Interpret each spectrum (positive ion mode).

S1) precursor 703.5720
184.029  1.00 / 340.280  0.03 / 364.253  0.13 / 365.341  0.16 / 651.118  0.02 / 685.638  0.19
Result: Formula candidates: C39H80N2O6P+, score 0.19. Eluted at 4806 s.

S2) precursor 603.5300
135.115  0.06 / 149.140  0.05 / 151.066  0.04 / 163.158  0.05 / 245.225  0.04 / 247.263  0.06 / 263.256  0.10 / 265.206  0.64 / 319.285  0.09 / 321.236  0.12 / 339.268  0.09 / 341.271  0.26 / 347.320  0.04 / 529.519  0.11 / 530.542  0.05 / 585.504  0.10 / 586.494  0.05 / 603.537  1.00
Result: The ion is C39H71O4+. This scan alone may not settle the call. Eluted at 4708 s.

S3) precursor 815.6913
184.032  1.00 / 185.089  0.04 / 505.333  0.02 / 630.670  0.05 / 653.760  0.05 / 675.607  0.03 / 755.699  0.03 / 756.627  0.07 (C44H87NO6P+ (C3H9N lost)) / 757.614  0.13 (C43H86N2O6P+ (C4H10 lost)) / 772.694  0.02 / 773.702  0.03 / 797.721  0.23 / 798.738  0.04
Result: Ion formula probably C47H96N2O6P+. This scan alone may not settle the call. Confidence 0.69. Eluted at 4815 s.

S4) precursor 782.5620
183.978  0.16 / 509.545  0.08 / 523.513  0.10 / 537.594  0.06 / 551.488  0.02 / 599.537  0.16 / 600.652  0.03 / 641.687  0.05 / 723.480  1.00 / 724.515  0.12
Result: Ion formula probably C42H82NNaO8P+. Eluted at 4848 s.

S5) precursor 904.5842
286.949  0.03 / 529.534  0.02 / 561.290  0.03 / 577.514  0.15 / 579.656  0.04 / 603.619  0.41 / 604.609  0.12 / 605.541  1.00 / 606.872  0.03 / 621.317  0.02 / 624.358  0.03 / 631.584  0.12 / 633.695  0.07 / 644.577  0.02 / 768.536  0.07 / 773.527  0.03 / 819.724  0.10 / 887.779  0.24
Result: A weak lead: PI 38:4, C47H83O13P, [M+NH4]+. This scan alone may not settle the call. Confidence 0.69. Eluted at 4822 s.

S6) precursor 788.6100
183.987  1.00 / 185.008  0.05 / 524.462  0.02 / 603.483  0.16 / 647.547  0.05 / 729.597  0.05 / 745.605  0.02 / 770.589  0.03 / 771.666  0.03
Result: Ion formula probably C44H87NO8P+. This scan alone may not settle the call. Eluted at 4749 s.

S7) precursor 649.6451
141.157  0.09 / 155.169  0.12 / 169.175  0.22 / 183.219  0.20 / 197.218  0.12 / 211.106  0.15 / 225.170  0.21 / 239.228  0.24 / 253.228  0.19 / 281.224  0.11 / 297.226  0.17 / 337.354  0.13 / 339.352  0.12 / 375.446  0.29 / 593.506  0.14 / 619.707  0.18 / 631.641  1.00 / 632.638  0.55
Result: Ion formula probably C43H85O3+. Eluted at 4751 s.

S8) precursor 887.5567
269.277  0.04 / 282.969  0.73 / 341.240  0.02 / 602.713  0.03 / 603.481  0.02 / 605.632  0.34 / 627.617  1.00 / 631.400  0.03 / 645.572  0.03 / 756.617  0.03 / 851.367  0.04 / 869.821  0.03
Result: The ion is C45H85NaO13P+. This scan alone may not settle the call. Eluted at 4771 s.

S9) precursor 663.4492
439.200  0.18 (C26H32O4P+) / 495.262  1.00 (C30H40O4P+) / 551.324  0.51 (C34H48O4P+) / 607.386  0.11 (C38H56O4P+ (C4H8 lost))
Result: Likely Tris(2,4-di-tert-butylphenyl)phosphate, CC(C)(C)c1ccc(OP(=O)(Oc2ccc(C(C)(C)C)cc2C(C)(C)C)Oc2ccc(C(C)(C)C)cc2C(C)(C)C)c(C(C)(C)C)c1 or a close isomer (C42H63O4P, [M+H]+). Likely class: Organic phosphoric acids and derivatives. Confidence 0.75. Eluted at 4777 s.
Possible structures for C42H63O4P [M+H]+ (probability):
  Tris(2,4-di-tert-butylphenyl)phosphate, CC(C)(C)c1ccc(OP(=O)(Oc2ccc(C(C)(C)C)cc2C(C)(C)C)Oc2ccc(C(C)(C)C)cc2C(C)(C)C)c(C(C)(C)C)c1, p=43%
  tris(3,5-ditert-butylphenyl) phosphate, CC(C)(C)c1cc(OP(=O)(Oc2cc(C(C)(C)C)cc(C(C)(C)C)c2)Oc2cc(C(C)(C)C)cc(C(C)(C)C)c2)cc(C(C)(C)C)c1, p=4%
  other, p=53%

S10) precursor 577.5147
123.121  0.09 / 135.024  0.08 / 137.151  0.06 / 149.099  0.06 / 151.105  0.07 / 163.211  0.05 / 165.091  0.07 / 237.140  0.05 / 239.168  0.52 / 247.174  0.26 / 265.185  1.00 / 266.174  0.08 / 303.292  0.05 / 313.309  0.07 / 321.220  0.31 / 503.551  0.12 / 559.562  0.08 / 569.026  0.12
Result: Ion formula probably C37H69O4+. This scan alone may not settle the call. Eluted at 4728 s.

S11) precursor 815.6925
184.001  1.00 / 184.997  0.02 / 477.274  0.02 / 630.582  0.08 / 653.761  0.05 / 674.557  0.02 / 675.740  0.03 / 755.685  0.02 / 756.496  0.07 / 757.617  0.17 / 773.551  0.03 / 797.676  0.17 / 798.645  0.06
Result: Ion formula probably C47H96N2O6P+. Eluted at 4754 s.

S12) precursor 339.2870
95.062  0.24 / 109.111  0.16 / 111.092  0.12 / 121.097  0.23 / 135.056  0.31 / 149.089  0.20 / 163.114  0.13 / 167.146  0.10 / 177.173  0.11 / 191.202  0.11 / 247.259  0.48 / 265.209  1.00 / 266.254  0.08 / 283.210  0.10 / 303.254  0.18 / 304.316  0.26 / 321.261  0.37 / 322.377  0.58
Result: Ion formula probably C21H39O3+. This scan alone may not settle the call. Some main peaks are unassigned, so the spectrum may be mixed. Eluted at 4804 s.

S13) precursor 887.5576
184.152  0.02 / 269.268  0.04 / 282.963  0.59 / 284.900  0.03 / 341.402  0.06 / 343.307  0.05 / 603.447  0.02 / 605.599  0.27 (C44H77+) / 623.384  0.05 (C31H60O10P+) / 627.530  1.00 / 629.560  0.03 / 645.533  0.09 / 802.587  0.02 / 869.507  0.06 / 870.724  0.03
Result: A weak lead: PI 38:4, C47H83O13P, [M+H]+. Confidence 0.61. Eluted at 4835 s.

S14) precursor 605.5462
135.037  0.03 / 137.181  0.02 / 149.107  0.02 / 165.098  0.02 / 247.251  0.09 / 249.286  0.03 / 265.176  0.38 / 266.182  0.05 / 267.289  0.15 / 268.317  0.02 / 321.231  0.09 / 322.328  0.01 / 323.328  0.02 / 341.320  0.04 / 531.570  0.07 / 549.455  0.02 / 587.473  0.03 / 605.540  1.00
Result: Ion formula probably C39H73O4+. This scan alone may not settle the call. Eluted at 4746 s.

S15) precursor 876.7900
549.464  0.02 / 575.521  0.04 / 577.516  1.00 (C37H69O4+) / 579.522  0.02 / 603.538  0.42 (C39H71O4+) / 605.642  0.06 / 859.791  0.16
Result: Ion formula probably C55H106NO6+. Eluted at 4818 s.

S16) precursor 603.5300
135.119  0.09 / 149.136  0.10 / 163.165  0.07 / 191.210  0.08 / 247.225  0.19 (C14H31O3+) / 263.303  0.11 / 265.217  1.00 (C17H29O2+) / 266.196  0.22 / 267.230  0.09 (C17H31O2+) / 291.329  0.06 / 321.254  0.29 (C24H33+) / 339.363  0.06 (C23H47O+) / 341.242  0.49 / 529.525  0.26 / 530.775  0.06 / 547.615  0.10 / 586.408  0.09 / 594.676  0.07
Result: Ion formula probably C39H71O4+. Confidence 0.82. Eluted at 4836 s.

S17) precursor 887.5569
282.975  0.66 / 284.010  0.02 / 341.337  0.06 (C22H45O2+) / 343.382  0.05 / 590.548  0.05 / 601.453  0.03 / 603.477  0.05 / 605.533  0.29 / 606.473  0.03 / 627.638  1.00 / 628.473  0.03 / 645.659  0.08 / 869.505  0.07 / 870.721  0.05
Result: Likely the lipid PI 38:4 (C47H83O13P, [M+H]+). This scan alone may not settle the call. Confidence 0.78. Eluted at 4705 s.

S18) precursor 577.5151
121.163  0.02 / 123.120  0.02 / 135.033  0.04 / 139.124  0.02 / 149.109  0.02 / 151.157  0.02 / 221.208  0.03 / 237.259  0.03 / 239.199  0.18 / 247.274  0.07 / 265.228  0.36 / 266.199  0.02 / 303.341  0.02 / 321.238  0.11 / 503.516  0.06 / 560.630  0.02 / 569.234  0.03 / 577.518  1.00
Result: The ion is C37H69O4+. This scan alone may not settle the call. Eluted at 4792 s.

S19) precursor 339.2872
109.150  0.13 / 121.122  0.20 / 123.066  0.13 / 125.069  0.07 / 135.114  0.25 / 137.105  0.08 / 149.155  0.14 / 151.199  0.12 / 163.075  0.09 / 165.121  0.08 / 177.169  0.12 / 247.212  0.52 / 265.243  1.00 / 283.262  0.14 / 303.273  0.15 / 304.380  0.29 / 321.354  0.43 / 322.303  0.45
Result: Ion formula probably C21H39O3+. This scan alone may not settle the call. Some main peaks are unassigned, so the spectrum may be mixed. Eluted at 4742 s.

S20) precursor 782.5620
184.022  0.10 (C7H6NO5+) / 509.469  0.05 (C36H61O+) / 523.491  0.07 (C37H63O+) / 537.572  0.05 / 551.565  0.02 / 577.631  0.03 / 599.515  0.18 / 602.701  0.03 / 641.567  0.05 / 723.529  1.00 (C42H76O7P+ (C2H5NO lost)) / 724.525  0.16 (C41H75NO7P+ (C3H6O lost)) / 764.726  0.02
Result: Ion formula probably C44H81NO8P+. This scan alone may not settle the call. Confidence 0.73. Eluted at 4765 s.

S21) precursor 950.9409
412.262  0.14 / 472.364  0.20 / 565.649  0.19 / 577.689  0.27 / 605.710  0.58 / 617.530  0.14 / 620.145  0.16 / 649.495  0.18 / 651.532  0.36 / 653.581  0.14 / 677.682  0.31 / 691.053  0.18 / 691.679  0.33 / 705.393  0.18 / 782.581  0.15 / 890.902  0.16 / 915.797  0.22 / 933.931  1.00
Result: Ion formula probably C61H124NO5+. This scan alone may not settle the call. Eluted at 4737 s.

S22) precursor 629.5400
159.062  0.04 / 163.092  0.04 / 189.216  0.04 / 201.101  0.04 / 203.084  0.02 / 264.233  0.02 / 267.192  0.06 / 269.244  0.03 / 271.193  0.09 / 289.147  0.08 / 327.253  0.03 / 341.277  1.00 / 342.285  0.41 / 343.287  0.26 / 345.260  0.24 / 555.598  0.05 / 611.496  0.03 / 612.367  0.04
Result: Ion formula probably C41H73O4+. This scan alone may not settle the call. Some main peaks are unassigned, so the spectrum may be mixed. Eluted at 4768 s.

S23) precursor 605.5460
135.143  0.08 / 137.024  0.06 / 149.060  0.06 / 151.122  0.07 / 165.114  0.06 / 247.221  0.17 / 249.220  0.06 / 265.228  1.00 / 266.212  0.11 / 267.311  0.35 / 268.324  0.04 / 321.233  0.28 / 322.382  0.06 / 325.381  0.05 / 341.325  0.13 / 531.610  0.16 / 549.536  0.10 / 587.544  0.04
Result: Ion formula probably C39H73O4+. This scan alone may not settle the call. Eluted at 4810 s.

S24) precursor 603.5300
135.113  0.05 / 147.182  0.03 / 149.118  0.03 (C7H17O3+) / 163.106  0.03 / 177.150  0.03 / 247.297  0.09 / 263.311  0.04 / 265.194  0.49 (C20H25+) / 266.304  0.05 / 267.287  0.03 / 319.287  0.06 (C18H39O4+) / 321.312  0.14 (C22H41O+) / 339.279  0.08 / 341.279  0.22 / 487.434  0.02 / 529.562  0.07 / 586.442  0.03 / 603.530  1.00 (C39H71O4+ precursor)
Result: Ion formula probably C39H71O4+. Eluted at 4773 s.

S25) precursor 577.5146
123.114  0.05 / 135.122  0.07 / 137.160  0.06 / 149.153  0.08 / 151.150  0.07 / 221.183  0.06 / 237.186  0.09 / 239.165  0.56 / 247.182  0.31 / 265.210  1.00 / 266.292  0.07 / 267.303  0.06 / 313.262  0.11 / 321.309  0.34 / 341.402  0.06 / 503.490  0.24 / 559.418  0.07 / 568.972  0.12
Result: Ion formula probably C37H69O4+. This scan alone may not settle the call. Eluted at 4856 s.

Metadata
Sample origin: Homo sapiens
Acquired on: LTQ Orbitrap Velos
Preparation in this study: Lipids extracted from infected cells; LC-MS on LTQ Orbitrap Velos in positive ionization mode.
Dose: MOI 5
Treatment: icSARS-CoV delta ORF6 mutant infection
Material: cells
Strain: 2B4
Time: 72 h post-infection
Method: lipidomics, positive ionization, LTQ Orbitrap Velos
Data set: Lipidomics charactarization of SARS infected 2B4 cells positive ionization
